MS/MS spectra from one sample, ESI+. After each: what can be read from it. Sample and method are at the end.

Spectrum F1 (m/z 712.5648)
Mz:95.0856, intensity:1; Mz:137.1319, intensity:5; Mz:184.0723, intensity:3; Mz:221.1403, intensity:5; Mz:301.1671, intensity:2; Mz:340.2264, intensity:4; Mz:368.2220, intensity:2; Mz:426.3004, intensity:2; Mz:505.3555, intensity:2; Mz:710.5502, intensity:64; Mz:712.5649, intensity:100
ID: Ranked ion formulas (unconfirmed): C41H79NO6P+, score 0.28; C48H74NO3+, score 0.12. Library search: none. Elutes at 1027 s.

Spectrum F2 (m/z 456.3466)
Mz:81.0697, intensity:20, annotation:C6H9+; Mz:93.0693, intensity:14, annotation:C7H9+; Mz:95.0851, intensity:55, annotation:C7H11+; Mz:107.0850, intensity:15, annotation:C8H11+; Mz:109.1005, intensity:16, annotation:C8H13+; Mz:121.1008, intensity:19, annotation:C9H13+; Mz:137.1319, intensity:90; Mz:163.1108, intensity:21, annotation:C11H15O+; Mz:299.2363, intensity:38, annotation:C21H31O+; Mz:370.2733, intensity:100, annotation:C24H36NO2+ (loss of C5H10O); Mz:371.2772, intensity:26; Mz:418.2506, intensity:18; Mz:424.3197, intensity:14, annotation:C28H42NO2+ (loss of CH4O); Mz:454.2266, intensity:22
ID: Ion C29H46NO3+, likely [M+H]+ of C29H45NO3; structure open. Elutes at 1029 s.

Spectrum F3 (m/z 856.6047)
Mz:81.0696, intensity:4; Mz:95.0851, intensity:7, annotation:C7H11+; Mz:121.1011, intensity:2; Mz:124.9990, intensity:2; Mz:137.1317, intensity:24; Mz:138.0540, intensity:6, annotation:C7H8NO2+; Mz:184.0727, intensity:100, annotation:C5H15NO4P+; Mz:185.0762, intensity:5; Mz:299.2357, intensity:3; Mz:838.5961, intensity:4, annotation:C47H85NO9P+ (loss of H2O); Mz:839.5993, intensity:3; Mz:853.5383, intensity:11; Mz:854.5385, intensity:9; Mz:856.6046, intensity:11, annotation:C47H87NO10P+ (precursor)
ID: Ion C47H87NO10P+, likely [M+H]+ of C47H86NO10P; structure open. Elutes at 1030 s.

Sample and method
Source: Dictyonella (sponge)
Material: frozen sponge tissue
Setting: Solomon Islands
Method: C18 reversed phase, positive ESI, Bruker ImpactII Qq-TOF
Extract: dichloromethane-methanol (1:1)
Data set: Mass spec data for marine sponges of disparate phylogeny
Tags: Marine sponge, Natural products
